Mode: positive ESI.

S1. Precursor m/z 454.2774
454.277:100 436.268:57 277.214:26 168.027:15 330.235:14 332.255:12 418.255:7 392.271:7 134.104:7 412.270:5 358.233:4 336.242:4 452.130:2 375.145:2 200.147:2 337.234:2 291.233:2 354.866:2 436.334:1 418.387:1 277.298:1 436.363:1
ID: Composition C22H41NNaO7+; not identified further. Eluted at 509 s.

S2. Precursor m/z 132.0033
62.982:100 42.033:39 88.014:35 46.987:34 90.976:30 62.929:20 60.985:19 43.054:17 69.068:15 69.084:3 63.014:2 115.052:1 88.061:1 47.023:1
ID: Likely inorganic or metal-containing ion. Confidence 0.80. Eluted at 510 s.

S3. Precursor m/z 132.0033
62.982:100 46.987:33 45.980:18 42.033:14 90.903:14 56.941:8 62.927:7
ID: Likely inorganic or metal-containing ion. Confidence 0.80. Eluted at 510 s.

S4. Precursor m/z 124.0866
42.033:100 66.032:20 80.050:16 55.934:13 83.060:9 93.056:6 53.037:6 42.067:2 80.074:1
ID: Composition C6H10N3+; not identified further. This scan alone may not settle the call. Eluted at 511 s.

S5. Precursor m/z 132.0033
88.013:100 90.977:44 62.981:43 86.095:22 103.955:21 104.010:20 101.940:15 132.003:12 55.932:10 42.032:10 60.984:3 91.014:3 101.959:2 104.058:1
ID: Likely inorganic or metal-containing ion. This scan alone may not settle the call. Confidence 0.78. Eluted at 511 s.

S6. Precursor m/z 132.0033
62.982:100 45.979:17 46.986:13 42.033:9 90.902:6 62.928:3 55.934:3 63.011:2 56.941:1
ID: Likely inorganic or metal-containing ion. Confidence 0.80. Eluted at 512 s.

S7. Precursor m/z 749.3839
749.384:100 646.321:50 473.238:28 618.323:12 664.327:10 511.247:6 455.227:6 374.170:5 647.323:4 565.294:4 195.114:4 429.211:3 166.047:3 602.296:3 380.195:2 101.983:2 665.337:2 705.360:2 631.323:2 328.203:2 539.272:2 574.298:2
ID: Tentative composition C37H54N6NaO9+. Confidence 0.53. Eluted at 512 s.
Annotated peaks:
- 749.384 precursor
- 665.337 C35H50N2NaO9+ (C2H4N4 lost)
- 664.327 C33H47N5NaO8+ (C4H7NO lost)
- 618.323 C32H45N5NaO6+
- 380.195 C22H26N3O3+
- 374.170 C19H24N3O5+
- 328.203 C22H27NNa+
- 166.047 C6H9NNaO3+
- 101.983 C2NO4+

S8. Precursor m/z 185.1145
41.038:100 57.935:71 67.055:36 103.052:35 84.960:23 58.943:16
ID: Likely inorganic or metal-containing ion. This scan alone may not settle the call. Confidence 0.78. Eluted at 512 s.

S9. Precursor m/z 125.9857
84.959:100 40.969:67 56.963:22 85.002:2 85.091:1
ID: Likely inorganic or metal-containing ion. Confidence 0.80. Eluted at 514 s.

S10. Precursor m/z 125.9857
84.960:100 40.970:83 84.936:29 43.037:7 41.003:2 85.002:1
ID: Likely inorganic or metal-containing ion. Confidence 0.80. Eluted at 515 s.

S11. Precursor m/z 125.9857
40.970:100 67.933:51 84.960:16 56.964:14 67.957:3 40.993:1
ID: Likely inorganic or metal-containing ion. Confidence 0.80. Eluted at 515 s.

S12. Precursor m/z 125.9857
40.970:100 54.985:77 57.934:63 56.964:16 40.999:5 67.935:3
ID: Likely inorganic or metal-containing ion. This scan alone may not settle the call. Confidence 0.78. Eluted at 517 s.

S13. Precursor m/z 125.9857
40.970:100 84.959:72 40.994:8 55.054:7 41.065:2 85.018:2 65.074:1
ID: Likely inorganic or metal-containing ion. Confidence 0.80. Eluted at 518 s.

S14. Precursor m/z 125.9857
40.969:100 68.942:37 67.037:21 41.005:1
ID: Likely inorganic or metal-containing ion. Confidence 0.65. Eluted at 518 s.

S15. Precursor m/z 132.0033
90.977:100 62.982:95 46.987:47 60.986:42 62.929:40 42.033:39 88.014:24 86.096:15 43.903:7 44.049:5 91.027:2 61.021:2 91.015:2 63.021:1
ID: Likely inorganic or metal-containing ion. Confidence 0.80. Eluted at 518 s.

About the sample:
Species: Aspergillus section Flavi
Acquired on: Agilent Quadrupole Time-of-Flight LC/MS
Sample metadata: time: 7 days; extract: isopropanol:ethyl acetate (1:3) with 1% formic acid; material: agar culture plugs; medium: Czapek yeast agar (CYA)
Study: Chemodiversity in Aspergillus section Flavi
